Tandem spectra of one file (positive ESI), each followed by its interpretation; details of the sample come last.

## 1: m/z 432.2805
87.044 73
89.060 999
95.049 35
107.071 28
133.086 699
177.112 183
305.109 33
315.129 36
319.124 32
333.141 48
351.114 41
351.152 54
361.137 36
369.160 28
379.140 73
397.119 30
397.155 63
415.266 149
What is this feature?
Tentatively Nonaethylene glycol, OCCOCCOCCOCCOCCOCCOCCOCCOCCO (C18H38O10, [M+NH4]+). Class: Organooxygen compounds. Retention time: 3.9 min.
Possible structures for C18H38O10 [M+NH4]+ (probability): Nonaethylene glycol, OCCOCCOCCOCCOCCOCCOCCOCCOCCO: 67% | other: 33%

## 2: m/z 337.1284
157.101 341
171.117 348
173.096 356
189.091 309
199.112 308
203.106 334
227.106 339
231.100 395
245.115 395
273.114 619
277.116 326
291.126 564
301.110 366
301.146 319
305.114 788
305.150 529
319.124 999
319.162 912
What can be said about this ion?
Composition C17H21O7+; not identified further. This scan alone may not settle the call. Retention time: 4.0 min.

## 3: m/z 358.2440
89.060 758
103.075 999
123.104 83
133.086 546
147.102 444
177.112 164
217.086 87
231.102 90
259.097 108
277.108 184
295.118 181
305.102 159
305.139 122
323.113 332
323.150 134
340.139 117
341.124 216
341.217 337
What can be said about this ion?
Losses from the precursor: NH3 to 341.217. [M+NH4]+ of C15H32O8; a weak lead is COCCOCCOCCOCCOCCOCCOCCO or something close to it. Class: Organooxygen compounds. Retention time: 4.0 min.
Possible structures for C15H32O8 [M+NH4]+ (probability): COCCOCCOCCOCCOCCOCCOCCO: 40% | other: 60%

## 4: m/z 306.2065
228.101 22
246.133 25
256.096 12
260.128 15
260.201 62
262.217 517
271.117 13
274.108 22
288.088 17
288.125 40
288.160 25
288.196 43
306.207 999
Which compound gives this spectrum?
Losses from the precursor: CO2 to 262.217, CH2O2 to 260.201. C18H28NO3+; most likely C18H27NO3 as [M+H]+. No structure assigned. Retention time: 3.9 min.

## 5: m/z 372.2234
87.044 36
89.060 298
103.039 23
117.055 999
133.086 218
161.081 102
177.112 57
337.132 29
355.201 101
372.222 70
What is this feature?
[M+NH4]+ of C15H30O9, probably COC(=O)COCCOCCOCCOCCOCCOCCO. Class: Carboxylic acids and derivatives. Retention time: 4.0 min.
Possible structures for C15H30O9 [M+NH4]+ (probability): COC(=O)COCCOCCOCCOCCOCCOCCO: 73% | O=C(O)CCOCCOCCOCCOCCOCCOCCO: 5% | other: 22%

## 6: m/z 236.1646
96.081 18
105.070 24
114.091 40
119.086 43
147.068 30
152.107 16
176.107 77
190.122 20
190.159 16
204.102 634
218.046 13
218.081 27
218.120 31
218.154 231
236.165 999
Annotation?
Losses from the precursor: H2O to 218.154. Ion formula probably C14H22NO2+. Retention time: 4.0 min.

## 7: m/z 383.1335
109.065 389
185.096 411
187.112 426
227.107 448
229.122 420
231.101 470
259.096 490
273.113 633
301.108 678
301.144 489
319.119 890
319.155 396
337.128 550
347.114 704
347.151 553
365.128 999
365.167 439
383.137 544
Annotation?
Losses from the precursor: CH2O2 to 337.128. Peaks explained: 337.128 C17H21O7+, 301.108 C17H17O5+, 273.113 C16H17O4+. C18H23O9+; most likely C18H22O9 as [M+H]+. No structure assigned. Retention time: 3.9 min.

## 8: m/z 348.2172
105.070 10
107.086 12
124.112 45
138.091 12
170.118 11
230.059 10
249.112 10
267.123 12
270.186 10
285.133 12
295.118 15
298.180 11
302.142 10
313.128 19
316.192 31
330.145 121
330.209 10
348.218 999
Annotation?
Losses from the precursor: CH4O to 316.192. Peaks explained: 170.118 C9H16NO2+, 138.091 C8H12NO+, 124.112 C8H14N+, 107.086 C8H11+. Ion formula probably C20H30NO4+. Retention time: 4.0 min.

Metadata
Source given for the study: environmental samples
Mass spectrometer: Q Exactive
Material: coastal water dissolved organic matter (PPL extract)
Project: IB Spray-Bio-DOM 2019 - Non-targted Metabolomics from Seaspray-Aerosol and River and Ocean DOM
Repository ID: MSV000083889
